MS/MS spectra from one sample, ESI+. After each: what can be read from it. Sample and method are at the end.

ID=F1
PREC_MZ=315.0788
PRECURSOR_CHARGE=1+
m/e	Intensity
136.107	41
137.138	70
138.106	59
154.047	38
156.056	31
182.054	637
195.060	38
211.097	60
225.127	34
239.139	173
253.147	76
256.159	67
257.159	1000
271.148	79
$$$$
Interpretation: Ion formula C10H16N2NaO8+; adduct and structure open. This scan alone may not settle the call. Some main peaks are unassigned, so the spectrum may be mixed. RT = 4.0 min

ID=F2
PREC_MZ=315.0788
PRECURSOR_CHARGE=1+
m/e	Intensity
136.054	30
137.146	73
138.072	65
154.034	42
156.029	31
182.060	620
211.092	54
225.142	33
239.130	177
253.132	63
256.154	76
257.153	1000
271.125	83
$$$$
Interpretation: Best ion formula, uncertain: C10H16N2NaO8+. This scan alone may not settle the call. Some main peaks are unassigned, so the spectrum may be mixed. RT = 4.1 min

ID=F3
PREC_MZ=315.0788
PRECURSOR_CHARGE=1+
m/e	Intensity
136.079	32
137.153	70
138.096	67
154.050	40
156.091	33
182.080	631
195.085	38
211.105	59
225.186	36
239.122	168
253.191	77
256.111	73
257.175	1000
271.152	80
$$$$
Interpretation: Best ion formula, uncertain: C10H16N2NaO8+. This scan alone may not settle the call. Some main peaks are unassigned, so the spectrum may be mixed. RT = 4.1 min

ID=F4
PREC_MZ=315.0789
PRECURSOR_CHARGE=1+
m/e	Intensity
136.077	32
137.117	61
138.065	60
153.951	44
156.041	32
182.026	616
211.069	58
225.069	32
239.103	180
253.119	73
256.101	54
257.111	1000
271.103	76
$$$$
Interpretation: Ion formula C10H16N2NaO8+; adduct and structure open. This scan alone may not settle the call. Some main peaks are unassigned, so the spectrum may be mixed. RT = 4.1 min

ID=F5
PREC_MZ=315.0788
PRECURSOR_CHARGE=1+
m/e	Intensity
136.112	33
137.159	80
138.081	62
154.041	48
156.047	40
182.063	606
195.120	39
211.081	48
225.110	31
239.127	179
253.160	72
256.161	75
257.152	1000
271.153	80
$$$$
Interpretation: Best ion formula, uncertain: C10H16N2NaO8+. This scan alone may not settle the call. Some main peaks are unassigned, so the spectrum may be mixed. RT = 4.1 min

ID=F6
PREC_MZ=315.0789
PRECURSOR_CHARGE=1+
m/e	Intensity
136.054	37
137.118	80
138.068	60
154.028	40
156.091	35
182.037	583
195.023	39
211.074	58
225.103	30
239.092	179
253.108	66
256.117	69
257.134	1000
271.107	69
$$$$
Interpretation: Best ion formula, uncertain: C10H16N2NaO8+. This scan alone may not settle the call. Some main peaks are unassigned, so the spectrum may be mixed. RT = 4.1 min

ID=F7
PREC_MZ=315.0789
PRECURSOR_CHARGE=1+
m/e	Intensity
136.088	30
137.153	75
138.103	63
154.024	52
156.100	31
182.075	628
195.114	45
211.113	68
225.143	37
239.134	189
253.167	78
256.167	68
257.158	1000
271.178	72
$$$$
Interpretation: Best ion formula, uncertain: C10H16N2NaO8+. This scan alone may not settle the call. Some main peaks are unassigned, so the spectrum may be mixed. RT = 4.1 min

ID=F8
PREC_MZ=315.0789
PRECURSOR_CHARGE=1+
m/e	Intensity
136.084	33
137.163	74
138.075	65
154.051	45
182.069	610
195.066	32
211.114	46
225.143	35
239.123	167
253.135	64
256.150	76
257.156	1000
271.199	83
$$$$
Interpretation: Best ion formula, uncertain: C10H16N2NaO8+. This scan alone may not settle the call. Some main peaks are unassigned, so the spectrum may be mixed. RT = 4.2 min

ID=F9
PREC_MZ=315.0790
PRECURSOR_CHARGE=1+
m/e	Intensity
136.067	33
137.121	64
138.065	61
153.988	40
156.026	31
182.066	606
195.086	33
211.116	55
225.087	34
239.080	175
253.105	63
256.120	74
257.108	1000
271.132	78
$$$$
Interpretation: Ion formula C10H16N2NaO8+; adduct and structure open. This scan alone may not settle the call. Some main peaks are unassigned, so the spectrum may be mixed. RT = 4.2 min

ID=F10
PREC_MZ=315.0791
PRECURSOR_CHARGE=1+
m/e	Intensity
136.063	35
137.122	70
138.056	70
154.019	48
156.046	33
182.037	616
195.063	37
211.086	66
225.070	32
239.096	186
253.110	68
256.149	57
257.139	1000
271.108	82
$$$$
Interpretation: Best ion formula, uncertain: C10H16N2NaO8+. This scan alone may not settle the call. Some main peaks are unassigned, so the spectrum may be mixed. RT = 4.2 min

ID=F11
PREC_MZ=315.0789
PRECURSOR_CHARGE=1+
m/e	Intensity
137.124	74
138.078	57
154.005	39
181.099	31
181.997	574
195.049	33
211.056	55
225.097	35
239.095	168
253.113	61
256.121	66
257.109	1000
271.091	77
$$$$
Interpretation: Ion formula C10H16N2NaO8+; adduct and structure open. This scan alone may not settle the call. Some main peaks are unassigned, so the spectrum may be mixed. RT = 4.2 min

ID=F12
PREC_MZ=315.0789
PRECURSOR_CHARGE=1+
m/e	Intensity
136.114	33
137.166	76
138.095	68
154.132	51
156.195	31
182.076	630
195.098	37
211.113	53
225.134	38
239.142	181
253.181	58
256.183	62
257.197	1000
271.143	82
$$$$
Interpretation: Ion formula C10H16N2NaO8+; adduct and structure open. This scan alone may not settle the call. Some main peaks are unassigned, so the spectrum may be mixed. RT = 4.2 min

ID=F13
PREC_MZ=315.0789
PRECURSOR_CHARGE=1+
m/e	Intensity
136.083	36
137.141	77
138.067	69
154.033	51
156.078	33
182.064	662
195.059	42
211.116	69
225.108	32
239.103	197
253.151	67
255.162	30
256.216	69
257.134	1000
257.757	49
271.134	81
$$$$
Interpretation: Ion formula C10H16N2NaO8+; adduct and structure open. This scan alone may not settle the call. Some main peaks are unassigned, so the spectrum may be mixed. RT = 4.2 min

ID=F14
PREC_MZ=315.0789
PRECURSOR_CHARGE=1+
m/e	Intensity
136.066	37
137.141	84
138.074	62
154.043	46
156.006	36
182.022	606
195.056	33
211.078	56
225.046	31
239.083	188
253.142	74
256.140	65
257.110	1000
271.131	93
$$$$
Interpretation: Ion formula C10H16N2NaO8+; adduct and structure open. This scan alone may not settle the call. Some main peaks are unassigned, so the spectrum may be mixed. RT = 4.2 min

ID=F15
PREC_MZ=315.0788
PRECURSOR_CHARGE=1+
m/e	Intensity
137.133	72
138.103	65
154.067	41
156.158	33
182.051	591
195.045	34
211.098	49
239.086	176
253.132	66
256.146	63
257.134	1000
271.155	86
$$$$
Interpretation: Best ion formula, uncertain: C10H16N2NaO8+. This scan alone may not settle the call. Some main peaks are unassigned, so the spectrum may be mixed. RT = 4.3 min

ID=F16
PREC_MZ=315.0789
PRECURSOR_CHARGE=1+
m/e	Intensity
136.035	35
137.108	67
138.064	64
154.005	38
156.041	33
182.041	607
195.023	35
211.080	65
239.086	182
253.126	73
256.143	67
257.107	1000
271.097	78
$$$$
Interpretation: Best ion formula, uncertain: C10H16N2NaO8+. This scan alone may not settle the call. Some main peaks are unassigned, so the spectrum may be mixed. RT = 4.3 min

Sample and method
Species: Homo sapiens
Instrument: LTQ Orbitrap Velos (Thermo Scientific)
Preparation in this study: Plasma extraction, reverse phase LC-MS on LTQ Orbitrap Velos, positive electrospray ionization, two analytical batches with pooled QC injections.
Material: maternal plasma
Dataset: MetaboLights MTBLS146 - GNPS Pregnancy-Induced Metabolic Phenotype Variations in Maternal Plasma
